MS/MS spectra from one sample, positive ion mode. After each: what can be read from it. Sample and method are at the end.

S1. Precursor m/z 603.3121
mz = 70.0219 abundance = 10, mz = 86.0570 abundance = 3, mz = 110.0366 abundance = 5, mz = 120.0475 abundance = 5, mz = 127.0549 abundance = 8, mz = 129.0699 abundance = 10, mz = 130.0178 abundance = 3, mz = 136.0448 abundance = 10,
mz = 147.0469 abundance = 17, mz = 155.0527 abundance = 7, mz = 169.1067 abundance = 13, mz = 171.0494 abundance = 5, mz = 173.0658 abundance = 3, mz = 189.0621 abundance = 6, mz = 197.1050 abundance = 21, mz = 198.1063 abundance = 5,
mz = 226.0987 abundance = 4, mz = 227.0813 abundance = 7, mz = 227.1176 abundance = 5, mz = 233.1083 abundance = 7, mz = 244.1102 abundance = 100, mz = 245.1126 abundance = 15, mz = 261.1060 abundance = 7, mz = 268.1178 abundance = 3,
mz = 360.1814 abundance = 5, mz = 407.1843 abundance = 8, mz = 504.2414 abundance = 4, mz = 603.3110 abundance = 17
Fragments with one fitting formula: 127.0549 C10H7+. tR 2.1 min.

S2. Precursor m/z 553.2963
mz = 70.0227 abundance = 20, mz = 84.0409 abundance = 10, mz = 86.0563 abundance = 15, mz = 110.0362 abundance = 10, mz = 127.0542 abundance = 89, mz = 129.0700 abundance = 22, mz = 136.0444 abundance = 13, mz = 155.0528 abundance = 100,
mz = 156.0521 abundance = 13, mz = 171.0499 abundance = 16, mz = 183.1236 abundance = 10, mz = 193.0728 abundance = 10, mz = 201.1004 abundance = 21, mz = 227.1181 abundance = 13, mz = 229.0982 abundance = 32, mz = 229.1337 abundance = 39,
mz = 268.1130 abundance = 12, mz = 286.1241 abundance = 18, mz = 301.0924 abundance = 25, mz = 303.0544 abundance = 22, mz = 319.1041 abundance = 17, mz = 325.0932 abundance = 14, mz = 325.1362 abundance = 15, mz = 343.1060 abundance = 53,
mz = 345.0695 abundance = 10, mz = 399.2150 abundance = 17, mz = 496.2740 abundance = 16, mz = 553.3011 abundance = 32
Fragments with one fitting formula: 127.0542 C10H7+. tR 2.1 min.

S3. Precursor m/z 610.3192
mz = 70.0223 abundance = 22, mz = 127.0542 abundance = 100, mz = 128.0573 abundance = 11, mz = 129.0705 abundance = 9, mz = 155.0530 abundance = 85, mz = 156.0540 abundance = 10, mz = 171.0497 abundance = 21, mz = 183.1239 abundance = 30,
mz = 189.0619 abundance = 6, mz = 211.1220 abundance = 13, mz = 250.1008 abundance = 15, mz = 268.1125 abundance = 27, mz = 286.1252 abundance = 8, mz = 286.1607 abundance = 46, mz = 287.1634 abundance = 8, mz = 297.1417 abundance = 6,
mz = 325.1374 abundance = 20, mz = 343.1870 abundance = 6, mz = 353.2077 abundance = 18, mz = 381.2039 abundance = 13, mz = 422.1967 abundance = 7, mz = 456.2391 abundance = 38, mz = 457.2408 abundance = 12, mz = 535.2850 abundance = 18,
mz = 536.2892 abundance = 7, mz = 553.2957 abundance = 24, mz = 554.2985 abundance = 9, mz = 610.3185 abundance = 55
Neutral losses: C2H5NO2 to 535.2850. Fragments with one fitting formula: 127.0542 C10H7+. tR 2.2 min.

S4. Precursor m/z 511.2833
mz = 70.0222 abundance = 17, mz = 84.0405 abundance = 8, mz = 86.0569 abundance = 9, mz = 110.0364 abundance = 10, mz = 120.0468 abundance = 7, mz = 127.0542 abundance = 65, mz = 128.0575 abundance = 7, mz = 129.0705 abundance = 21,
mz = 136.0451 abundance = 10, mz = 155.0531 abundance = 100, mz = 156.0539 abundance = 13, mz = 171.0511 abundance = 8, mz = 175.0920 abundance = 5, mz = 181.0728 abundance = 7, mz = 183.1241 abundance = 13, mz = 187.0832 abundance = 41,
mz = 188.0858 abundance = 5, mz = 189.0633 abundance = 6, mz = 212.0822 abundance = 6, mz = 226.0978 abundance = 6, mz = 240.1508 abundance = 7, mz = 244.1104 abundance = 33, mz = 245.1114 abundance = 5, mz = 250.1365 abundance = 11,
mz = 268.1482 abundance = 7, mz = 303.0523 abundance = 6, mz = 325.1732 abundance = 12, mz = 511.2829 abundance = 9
Fragments with one fitting formula: 127.0542 C10H7+. tR 2.1 min.

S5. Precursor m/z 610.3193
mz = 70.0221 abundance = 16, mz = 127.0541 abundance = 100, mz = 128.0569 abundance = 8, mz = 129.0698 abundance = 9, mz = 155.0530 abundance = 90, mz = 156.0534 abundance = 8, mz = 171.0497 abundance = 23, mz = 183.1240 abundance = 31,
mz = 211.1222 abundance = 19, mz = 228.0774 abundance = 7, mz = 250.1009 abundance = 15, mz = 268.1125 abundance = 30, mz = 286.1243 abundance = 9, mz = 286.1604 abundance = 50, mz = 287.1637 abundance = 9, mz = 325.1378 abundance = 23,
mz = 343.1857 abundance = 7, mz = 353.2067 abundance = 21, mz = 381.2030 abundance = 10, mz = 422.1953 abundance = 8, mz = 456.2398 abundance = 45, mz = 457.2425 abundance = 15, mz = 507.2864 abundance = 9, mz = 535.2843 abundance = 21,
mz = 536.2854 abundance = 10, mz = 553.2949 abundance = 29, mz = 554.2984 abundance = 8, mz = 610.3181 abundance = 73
Neutral losses: C2H5NO2 to 535.2843. Fragments with one fitting formula: 127.0541 C10H7+. tR 2.1 min.

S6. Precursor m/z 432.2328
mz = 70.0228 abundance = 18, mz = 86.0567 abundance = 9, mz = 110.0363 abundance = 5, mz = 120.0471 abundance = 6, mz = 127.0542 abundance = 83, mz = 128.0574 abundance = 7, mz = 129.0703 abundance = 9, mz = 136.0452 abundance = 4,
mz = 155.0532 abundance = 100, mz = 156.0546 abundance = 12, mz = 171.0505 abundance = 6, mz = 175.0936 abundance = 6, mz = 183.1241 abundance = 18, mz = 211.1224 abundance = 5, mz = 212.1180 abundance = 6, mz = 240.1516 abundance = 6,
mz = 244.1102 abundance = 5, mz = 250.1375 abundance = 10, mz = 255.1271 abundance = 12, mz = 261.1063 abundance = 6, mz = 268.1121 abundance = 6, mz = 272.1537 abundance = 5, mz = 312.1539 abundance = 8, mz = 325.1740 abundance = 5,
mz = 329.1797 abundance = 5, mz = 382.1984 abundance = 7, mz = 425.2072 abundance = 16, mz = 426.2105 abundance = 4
Fragments with one fitting formula: 127.0542 C10H7+. tR 2.3 min.

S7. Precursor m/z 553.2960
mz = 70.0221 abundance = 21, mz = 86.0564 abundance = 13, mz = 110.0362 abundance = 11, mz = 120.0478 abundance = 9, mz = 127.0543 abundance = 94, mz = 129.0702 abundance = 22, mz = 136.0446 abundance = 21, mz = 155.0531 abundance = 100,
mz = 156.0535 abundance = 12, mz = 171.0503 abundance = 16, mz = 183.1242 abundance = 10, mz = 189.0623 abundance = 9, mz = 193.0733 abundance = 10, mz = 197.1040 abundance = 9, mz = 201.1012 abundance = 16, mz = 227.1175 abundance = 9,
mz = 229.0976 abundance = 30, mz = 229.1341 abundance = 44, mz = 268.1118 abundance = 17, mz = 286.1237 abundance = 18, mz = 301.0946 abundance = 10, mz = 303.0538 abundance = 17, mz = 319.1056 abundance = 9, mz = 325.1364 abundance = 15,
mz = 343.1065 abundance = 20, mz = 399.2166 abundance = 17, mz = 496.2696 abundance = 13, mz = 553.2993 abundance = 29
Fragments with one fitting formula: 127.0543 C10H7+. tR 2.1 min.

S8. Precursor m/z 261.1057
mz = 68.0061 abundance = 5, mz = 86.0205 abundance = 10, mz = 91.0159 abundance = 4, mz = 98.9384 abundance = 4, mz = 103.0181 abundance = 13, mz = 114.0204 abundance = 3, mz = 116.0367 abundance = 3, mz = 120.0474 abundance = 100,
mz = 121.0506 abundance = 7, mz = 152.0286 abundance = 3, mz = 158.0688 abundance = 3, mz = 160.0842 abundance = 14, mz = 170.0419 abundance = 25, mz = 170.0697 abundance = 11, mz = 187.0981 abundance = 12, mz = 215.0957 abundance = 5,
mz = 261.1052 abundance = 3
Neutral losses: C3H9NO2 to 170.0419. Formula candidates: C14H17N2OS+ (33% of fragment height). tR 2.3 min.

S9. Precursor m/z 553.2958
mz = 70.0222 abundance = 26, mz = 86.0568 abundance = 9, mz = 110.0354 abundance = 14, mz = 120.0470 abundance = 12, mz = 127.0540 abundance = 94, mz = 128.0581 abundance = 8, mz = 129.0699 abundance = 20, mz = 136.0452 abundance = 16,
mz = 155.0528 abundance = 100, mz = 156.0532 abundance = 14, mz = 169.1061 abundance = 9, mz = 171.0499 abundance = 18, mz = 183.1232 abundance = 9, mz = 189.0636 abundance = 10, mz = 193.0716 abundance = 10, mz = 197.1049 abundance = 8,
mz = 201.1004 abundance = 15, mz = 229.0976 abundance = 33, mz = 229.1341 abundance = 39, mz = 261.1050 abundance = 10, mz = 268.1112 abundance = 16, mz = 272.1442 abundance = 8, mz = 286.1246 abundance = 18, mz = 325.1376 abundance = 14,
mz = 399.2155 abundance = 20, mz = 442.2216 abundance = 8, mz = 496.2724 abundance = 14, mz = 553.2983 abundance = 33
Fragments with one fitting formula: 127.0540 C10H7+. Formula candidates: C28H45N2O7S+ (86% of fragment height). tR 2.2 min.

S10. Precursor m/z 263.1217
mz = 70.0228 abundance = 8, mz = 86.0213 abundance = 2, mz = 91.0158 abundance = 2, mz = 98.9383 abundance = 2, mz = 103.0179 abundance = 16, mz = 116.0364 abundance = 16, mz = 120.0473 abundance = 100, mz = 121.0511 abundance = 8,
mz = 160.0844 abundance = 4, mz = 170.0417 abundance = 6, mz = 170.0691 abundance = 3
Formula candidates: C14H19N2OS+ (43% of fragment height). tR 2.1 min.

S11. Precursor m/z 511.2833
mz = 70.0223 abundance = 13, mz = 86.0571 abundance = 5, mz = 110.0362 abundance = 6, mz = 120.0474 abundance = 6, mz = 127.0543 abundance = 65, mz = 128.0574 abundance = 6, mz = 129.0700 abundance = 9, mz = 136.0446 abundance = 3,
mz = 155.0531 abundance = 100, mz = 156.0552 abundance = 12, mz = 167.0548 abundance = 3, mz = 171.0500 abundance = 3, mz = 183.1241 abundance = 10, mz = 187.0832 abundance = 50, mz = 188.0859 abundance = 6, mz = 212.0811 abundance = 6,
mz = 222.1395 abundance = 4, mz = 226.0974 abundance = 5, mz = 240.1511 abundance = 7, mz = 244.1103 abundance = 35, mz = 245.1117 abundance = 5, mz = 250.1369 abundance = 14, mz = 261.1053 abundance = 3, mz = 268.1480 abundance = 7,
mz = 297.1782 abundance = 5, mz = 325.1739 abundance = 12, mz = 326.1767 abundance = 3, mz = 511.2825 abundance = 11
Fragments with one fitting formula: 127.0543 C10H7+. tR 2.3 min.

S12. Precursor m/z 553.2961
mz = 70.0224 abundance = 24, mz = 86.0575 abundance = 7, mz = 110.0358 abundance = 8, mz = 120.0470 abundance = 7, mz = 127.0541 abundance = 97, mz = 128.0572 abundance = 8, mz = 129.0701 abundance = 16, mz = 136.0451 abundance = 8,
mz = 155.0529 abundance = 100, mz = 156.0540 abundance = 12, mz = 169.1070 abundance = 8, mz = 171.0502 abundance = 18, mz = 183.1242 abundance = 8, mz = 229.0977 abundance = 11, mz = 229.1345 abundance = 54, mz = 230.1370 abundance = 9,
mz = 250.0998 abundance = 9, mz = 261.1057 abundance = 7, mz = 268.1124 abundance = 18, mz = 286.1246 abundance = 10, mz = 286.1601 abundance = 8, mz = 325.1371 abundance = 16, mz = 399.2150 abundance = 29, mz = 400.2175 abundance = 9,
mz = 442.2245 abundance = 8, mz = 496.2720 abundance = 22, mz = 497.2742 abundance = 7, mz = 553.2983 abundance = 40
Fragments with one fitting formula: 127.0541 C10H7+. tR 2.3 min.

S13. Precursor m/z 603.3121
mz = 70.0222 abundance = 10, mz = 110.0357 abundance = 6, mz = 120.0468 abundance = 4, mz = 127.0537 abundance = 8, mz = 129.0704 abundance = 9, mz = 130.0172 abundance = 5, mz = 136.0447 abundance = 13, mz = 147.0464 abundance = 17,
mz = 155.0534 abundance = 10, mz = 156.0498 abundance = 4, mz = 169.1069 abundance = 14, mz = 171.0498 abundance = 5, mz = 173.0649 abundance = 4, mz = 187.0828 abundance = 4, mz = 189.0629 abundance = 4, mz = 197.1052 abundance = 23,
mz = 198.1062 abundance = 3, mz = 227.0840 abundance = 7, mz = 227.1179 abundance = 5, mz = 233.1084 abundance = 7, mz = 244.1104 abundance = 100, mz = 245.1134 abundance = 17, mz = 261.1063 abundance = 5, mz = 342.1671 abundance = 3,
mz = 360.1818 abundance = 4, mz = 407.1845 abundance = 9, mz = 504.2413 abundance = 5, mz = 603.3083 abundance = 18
Fragments with one fitting formula: 127.0537 C10H7+. tR 2.1 min.

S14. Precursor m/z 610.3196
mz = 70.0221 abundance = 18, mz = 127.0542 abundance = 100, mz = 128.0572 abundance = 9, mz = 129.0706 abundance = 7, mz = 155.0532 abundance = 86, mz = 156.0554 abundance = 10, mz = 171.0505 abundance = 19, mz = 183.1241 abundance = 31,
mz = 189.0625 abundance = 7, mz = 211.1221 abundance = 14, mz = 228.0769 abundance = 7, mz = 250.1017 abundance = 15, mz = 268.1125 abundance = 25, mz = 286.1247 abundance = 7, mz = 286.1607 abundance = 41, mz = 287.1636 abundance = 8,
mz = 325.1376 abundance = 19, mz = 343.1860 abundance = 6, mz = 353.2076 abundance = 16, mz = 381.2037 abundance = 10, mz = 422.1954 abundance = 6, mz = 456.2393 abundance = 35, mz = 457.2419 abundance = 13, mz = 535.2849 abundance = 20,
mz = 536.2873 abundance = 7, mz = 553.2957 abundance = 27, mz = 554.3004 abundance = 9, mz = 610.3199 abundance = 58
Neutral losses: C2H5NO2 to 535.2849. Fragments with one fitting formula: 127.0542 C10H7+. tR 2.1 min.

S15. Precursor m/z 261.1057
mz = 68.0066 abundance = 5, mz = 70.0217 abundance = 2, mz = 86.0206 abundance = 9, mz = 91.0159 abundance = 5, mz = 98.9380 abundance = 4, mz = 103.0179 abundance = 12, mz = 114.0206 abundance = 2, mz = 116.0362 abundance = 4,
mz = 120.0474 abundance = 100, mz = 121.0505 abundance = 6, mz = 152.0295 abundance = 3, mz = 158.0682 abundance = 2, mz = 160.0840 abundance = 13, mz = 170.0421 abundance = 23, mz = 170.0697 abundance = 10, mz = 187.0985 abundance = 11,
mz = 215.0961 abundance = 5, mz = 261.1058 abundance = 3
Neutral losses: C3H9NO2 to 170.0421. Formula candidates: C14H17N2OS+ (40% of fragment height). tR 2.3 min.

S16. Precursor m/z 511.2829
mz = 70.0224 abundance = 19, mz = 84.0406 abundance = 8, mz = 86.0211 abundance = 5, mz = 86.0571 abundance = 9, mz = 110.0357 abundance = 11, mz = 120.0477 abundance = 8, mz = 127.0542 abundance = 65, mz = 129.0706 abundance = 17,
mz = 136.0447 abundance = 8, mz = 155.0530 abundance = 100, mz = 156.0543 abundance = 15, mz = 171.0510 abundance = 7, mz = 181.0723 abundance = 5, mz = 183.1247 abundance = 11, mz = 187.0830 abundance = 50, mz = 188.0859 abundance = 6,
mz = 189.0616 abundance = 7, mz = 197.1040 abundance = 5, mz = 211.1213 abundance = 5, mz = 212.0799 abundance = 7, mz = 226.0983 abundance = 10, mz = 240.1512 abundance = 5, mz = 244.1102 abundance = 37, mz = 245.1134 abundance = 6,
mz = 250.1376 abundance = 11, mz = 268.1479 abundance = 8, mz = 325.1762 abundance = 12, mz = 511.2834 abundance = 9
Fragments with one fitting formula: 127.0542 C10H7+. tR 2.2 min.

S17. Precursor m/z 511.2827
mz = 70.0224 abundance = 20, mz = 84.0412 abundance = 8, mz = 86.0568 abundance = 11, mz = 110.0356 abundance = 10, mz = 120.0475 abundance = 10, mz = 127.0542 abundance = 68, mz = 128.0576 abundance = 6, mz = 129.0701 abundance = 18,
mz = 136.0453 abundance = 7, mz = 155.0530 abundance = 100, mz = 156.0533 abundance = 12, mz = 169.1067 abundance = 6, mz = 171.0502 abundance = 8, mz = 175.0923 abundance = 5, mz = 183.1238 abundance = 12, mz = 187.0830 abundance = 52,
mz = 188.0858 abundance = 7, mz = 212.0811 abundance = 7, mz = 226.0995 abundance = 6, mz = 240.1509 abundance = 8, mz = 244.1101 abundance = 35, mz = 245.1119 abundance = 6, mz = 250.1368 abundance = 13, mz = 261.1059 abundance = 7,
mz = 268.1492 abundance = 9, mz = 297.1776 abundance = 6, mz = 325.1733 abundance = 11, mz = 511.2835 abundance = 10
Fragments with one fitting formula: 127.0542 C10H7+. tR 2.2 min.

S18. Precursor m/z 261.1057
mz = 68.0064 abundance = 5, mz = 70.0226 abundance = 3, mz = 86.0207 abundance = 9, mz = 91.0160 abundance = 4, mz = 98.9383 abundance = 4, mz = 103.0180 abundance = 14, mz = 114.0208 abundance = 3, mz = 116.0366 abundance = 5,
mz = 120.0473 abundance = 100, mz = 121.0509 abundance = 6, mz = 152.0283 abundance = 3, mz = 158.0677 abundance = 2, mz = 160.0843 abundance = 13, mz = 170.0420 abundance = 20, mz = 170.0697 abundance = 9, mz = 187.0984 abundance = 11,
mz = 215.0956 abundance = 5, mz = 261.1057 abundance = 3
Neutral losses: C3H9NO2 to 170.0420. Formula candidates: C14H17N2OS+ (43% of fragment height). tR 2.2 min.

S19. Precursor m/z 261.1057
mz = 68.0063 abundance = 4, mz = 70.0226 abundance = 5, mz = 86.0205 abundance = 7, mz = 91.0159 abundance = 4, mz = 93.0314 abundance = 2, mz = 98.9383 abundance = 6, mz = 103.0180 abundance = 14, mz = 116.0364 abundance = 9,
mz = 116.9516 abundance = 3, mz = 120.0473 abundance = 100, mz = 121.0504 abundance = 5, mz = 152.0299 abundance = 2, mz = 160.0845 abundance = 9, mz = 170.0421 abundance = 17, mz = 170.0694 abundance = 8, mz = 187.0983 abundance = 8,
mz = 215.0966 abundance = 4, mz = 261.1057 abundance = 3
Neutral losses: C3H9NO2 to 170.0421. Formula candidates: C14H17N2OS+ (37% of fragment height). tR 2.2 min.

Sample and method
Sample origin: Paenibacillus
Acquired on: impact HD
Time: 96 h
Treatment: coffee extract
Medium: Nutrient Broth
Material: bacterial culture extract
Project: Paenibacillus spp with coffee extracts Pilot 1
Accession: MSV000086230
